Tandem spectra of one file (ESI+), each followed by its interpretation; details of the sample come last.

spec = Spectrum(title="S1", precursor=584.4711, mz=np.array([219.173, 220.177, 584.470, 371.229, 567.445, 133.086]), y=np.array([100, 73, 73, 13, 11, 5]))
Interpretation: C30H66NO9+; most likely C30H62O9 as [M+NH4]+. No structure assigned. A better scan would help confirm this. Observed at 2.5 min.
Peak assignments: 133.086 = C6H13O3+; 219.173 = C15H23O+; 371.229 = C16H35O9+; 567.445 = C30H63O9+; 584.470 = C30H66NO9+ precursor
Possible structures for C30H62O9 [M+NH4]+ (probability): CCCCCCCCCCCCCCOCCOCCOCCOCCOCCOCCOCCOCCO 0.31; CCCCCCCCCCCCC(C)OCCOCCOCCOCCOCCOCCOCCOCCO (in silico) 0.03; something else 0.66

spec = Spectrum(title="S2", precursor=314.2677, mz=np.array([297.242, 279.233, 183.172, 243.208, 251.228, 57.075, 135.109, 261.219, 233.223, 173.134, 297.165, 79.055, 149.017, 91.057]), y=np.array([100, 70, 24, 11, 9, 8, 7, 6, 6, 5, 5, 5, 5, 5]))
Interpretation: C18H36NO3+; most likely C18H32O3 as [M+NH4]+. No structure assigned. A better scan would help confirm this. Observed at 1.6 min.
Peak assignments: 79.055 = C6H7+; 279.233 = C18H31O2+; 297.242 = C18H33O3+

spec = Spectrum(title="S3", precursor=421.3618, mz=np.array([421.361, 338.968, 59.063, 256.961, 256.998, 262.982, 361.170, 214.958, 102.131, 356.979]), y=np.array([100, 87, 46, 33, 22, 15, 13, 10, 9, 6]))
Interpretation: Composition C22H49N2O5+; not identified further. This ion alone may not settle the call. Observed at 1.8 min.

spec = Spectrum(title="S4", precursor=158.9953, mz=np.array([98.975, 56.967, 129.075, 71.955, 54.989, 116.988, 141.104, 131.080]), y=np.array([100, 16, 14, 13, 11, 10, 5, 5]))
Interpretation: Reads as inorganic or metal-containing ion. Observed at 1.6 min.

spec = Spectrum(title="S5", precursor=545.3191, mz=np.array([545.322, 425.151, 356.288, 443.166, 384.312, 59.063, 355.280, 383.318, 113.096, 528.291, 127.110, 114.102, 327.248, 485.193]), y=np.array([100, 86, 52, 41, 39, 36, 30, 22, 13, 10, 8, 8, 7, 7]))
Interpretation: Mass differences fit NH3 to 528.291. Low-mass fragments fit 114.102 C5H12N3+. No confident formula. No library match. Observed at 1.4 min.

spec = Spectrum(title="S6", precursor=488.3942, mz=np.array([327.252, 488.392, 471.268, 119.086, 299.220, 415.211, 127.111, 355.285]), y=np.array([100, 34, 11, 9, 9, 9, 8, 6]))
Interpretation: Tentative composition C27H54NO6+. Observed at 1.6 min.
Peak assignments: 119.086 = C9H11+; 127.111 = C8H15O+; 299.220 = C17H31O4+; 327.252 = C19H35O4+; 355.285 = C21H39O4+; 488.392 = C27H54NO6+ precursor

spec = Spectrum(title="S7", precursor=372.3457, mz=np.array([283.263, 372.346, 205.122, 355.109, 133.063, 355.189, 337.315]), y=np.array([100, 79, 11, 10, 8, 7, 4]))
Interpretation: Tentative composition C22H46NO3+. The call may need more than this one scan. Observed at 1.8 min.
Peak assignments: 283.263 = C18H35O2+; 372.346 = C22H46NO3+ precursor

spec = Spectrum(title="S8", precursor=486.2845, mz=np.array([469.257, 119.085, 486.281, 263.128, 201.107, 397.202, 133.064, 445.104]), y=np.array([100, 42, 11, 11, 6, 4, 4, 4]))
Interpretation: Tentative composition C28H40NO6+. Observed at 1.6 min.
Peak assignments: 119.085 = C9H11+; 133.064 = C9H9O+; 263.128 = C15H19O4+; 397.202 = C24H29O5+; 469.257 = C28H37O6+; 486.281 = C28H40NO6+ precursor

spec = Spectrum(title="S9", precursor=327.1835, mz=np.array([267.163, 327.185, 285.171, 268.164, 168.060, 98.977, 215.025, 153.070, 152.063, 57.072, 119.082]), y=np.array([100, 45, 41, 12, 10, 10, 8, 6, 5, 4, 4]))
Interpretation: Reads as metal adduct ion. Observed at 1.5 min.

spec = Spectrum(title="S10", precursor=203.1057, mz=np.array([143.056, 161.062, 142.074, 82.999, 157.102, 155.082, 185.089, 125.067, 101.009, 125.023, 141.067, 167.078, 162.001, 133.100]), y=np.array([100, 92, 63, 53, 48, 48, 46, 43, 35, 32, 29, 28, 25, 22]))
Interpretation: Tentative composition C13H15O2+. The call may need more than this one scan. Much of the strong signal is not assigned to this ion. Observed at 1.6 min.

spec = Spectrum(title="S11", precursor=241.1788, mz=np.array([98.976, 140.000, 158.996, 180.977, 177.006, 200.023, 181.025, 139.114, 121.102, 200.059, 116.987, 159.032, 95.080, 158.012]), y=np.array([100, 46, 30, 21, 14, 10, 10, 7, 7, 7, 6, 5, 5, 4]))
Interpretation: Tentative composition C14H25O3+. May be an in-source fragment. Much of the strong signal is not assigned to this ion. Observed at 2.4 min.

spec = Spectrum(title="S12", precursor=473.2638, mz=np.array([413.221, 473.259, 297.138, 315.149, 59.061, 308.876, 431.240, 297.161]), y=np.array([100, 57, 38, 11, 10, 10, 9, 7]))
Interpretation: Low-mass fragments fit 59.061 C2H7N2+. Ranked ion formulas (unconfirmed): C26H37N2O6+ (87% of fragment height). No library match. Observed at 2.4 min.

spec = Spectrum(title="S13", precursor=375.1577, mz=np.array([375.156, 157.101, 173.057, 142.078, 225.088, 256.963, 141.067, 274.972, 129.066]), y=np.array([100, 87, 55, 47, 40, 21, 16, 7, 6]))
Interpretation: C22H24NaO4+; most likely C22H24O4 as [M+Na]+. No structure assigned. Observed at 1.5 min.
Peak assignments: 157.101 = C12H13+; 173.057 = C9H10NaO2+; 225.088 = C13H14NaO2+; 375.156 = C22H24NaO4+ precursor

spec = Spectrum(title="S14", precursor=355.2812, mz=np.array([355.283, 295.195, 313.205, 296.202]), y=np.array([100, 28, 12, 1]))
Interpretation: Composition C19H40NaO4+; not identified further. This ion alone may not settle the call. Observed at 2.3 min.

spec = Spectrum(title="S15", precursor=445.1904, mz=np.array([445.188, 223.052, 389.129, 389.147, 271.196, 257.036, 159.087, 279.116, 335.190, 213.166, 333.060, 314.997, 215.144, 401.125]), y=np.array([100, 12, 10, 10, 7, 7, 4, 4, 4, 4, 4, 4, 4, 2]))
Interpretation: Mass differences fit C4H8 to 389.129. Ranked ion formulas (unconfirmed): C22H29N4O4S+ (83% of fragment height). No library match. Observed at 1.7 min.

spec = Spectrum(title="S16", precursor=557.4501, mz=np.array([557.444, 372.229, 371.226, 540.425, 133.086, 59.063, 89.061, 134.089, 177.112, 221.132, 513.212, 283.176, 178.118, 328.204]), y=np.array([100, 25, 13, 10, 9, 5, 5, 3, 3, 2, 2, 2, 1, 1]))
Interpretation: Mass differences fit NH3 to 540.425. Low-mass fragments fit 89.061 C4H9O2+. No confident formula. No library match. Observed at 1.5 min.

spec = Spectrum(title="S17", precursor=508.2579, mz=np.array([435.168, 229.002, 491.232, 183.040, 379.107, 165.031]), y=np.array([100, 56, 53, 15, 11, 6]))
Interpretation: Tentative composition C23H44NO7P2+. Observed at 1.8 min.
Peak assignments: 165.031 = C5H10O4P+; 229.002 = C5H11O6P2+; 379.107 = C15H25O7P2+; 435.168 = C19H33O7P2+; 491.232 = C23H41O7P2+

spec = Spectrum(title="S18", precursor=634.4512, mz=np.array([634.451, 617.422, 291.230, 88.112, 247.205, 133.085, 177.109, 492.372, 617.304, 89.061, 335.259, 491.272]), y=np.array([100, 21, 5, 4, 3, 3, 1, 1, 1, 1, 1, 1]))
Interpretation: [M+NH4]+ of C33H60O10; best candidate, uncertain: Nonoxynol-9, CCCCCCCCCc1ccc(OCCOCCOCCOCCOCCOCCOCCOCCOCCO)cc1. Likely class: Phenol ethers. Observed at 1.5 min.
Peak assignments: 133.085 = C6H13O3+; 247.205 = C17H27O+; 291.230 = C19H31O2+; 335.259 = C21H35O3+; 617.422 = C33H61O10+; 634.451 = C33H64NO10+ precursor
Possible structures for C33H60O10 [M+NH4]+ (probability): Nonoxynol-9, CCCCCCCCCc1ccc(OCCOCCOCCOCCOCCOCCOCCOCCOCCO)cc1 0.64; CCC(C)CCC(CC)c1ccc(OCCOCCOCCOCCOCCOCCOCCOCCOCCO)cc1 0.07; CCC(C)CC(C)(CC)c1ccc(OCCOCCOCCOCCOCCOCCOCCOCCOCCO)cc1 0.06; CCCCCCC(C)(C)c1ccc(OCCOCCOCCOCCOCCOCCOCCOCCOCCO)cc1 0.04; something else 0.19

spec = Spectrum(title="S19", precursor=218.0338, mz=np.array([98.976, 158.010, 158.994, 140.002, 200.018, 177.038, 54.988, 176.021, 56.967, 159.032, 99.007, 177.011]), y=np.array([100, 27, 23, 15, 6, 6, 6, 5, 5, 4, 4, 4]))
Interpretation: Likely calcium adduct ion: CaC6H12NO5+. Observed at 1.5 min.

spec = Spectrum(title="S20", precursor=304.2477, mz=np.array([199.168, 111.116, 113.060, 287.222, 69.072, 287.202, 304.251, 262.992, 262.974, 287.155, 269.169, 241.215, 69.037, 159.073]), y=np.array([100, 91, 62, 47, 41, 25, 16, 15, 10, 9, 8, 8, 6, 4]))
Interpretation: Likely 2,2,4-Trimethyl-1,3-pentadienol diisobutyrate, CC(C)C(=O)OCC(C)(C)C(OC(=O)C(C)C)C(C)C (C16H30O4, [M+NH4]+). Observed at 1.7 min.
Peak assignments: 111.116 = C8H15+; 113.060 = C6H9O2+; 199.168 = C12H23O2+; 241.215 = C15H29O2+; 287.222 = C16H31O4+; 304.251 = C16H34NO4+ precursor
Possible structures for C16H30O4 [M+NH4]+ (probability): 2,2,4-Trimethyl-1,3-pentadienol diisobutyrate, CC(C)C(=O)OCC(C)(C)C(OC(=O)C(C)C)C(C)C 0.86; something else 0.14

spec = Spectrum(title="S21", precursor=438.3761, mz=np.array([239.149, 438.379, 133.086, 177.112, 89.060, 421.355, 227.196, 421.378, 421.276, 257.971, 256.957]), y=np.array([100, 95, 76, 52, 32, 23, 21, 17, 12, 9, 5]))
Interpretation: C23H52NO6+; most likely C23H48O6 as [M+NH4]+. No structure assigned. Likely class: Organooxygen compounds. A better scan would help confirm this. Observed at 1.4 min.
Peak assignments: 239.149 = C10H23O6+; 421.355 = C23H49O6+; 438.379 = C23H52NO6+ precursor
Possible structures for C23H48O6 [M+NH4]+ (probability): 2-[2-[2-[2-(2-tridecoxyethoxy)ethoxy]ethoxy]ethoxy]ethanol, CCCCCCCCCCCCCOCCOCCOCCOCCOCCO 0.21; CCCCCCCCCCCC(C)OCCOCCOCCOCCOCCO (in silico) 0.04; something else 0.75

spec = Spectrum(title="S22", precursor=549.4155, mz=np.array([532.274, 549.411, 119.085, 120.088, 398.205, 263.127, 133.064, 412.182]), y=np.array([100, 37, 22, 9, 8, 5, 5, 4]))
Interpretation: Tentative composition C31H58NaO6+. Much of the strong signal is not assigned to this ion. Observed at 2.3 min.

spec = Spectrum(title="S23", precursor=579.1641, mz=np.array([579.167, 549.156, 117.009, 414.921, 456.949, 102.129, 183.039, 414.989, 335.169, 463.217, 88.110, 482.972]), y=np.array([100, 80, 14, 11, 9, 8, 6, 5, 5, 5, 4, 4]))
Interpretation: Mass differences fit CH2O to 549.156. Low-mass fragments fit 102.129 C6H16N+. No confident formula. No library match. Observed at 1.8 min.

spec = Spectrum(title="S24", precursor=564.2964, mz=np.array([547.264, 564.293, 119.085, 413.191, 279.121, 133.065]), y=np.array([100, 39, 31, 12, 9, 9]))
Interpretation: Tentative composition C33H42NO7+. A better scan would help confirm this. Observed at 1.6 min.

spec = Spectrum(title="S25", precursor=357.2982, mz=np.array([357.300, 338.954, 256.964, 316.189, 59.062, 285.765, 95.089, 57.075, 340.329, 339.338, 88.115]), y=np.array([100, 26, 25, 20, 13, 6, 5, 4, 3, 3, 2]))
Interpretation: Tentative composition C21H41O4+. This ion alone may not settle the call. Observed at 2.6 min.

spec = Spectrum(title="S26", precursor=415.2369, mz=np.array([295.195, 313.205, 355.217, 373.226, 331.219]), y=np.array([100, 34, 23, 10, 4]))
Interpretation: Mass differences fit C2H4O2 to 355.217. Ranked ion formulas (unconfirmed): C18H41O6P2+ (97% of fragment height). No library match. Observed at 2.3 min.

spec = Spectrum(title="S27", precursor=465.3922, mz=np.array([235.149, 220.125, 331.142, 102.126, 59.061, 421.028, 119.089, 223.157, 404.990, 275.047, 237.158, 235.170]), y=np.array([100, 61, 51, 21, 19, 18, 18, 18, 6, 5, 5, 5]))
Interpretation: Tentative composition C24H53N2O6+. This ion alone may not settle the call. Observed at 1.8 min.

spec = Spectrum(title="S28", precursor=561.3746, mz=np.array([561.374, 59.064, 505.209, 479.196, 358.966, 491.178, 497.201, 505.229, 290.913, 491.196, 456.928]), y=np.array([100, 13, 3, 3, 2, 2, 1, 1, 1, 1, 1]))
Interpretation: Tentative composition C28H58KO8+. This ion alone may not settle the call. Observed at 2.5 min.

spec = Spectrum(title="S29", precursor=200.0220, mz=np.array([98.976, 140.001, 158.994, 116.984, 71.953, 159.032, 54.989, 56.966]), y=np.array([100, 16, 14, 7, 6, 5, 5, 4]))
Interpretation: Likely calcium adduct ion: CaC6H10NO4+. Observed at 1.6 min.

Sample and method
Source: Homo sapiens
Run details: method: positive mode; material: vitreous body; clinical group: epiretinal membrane
Study: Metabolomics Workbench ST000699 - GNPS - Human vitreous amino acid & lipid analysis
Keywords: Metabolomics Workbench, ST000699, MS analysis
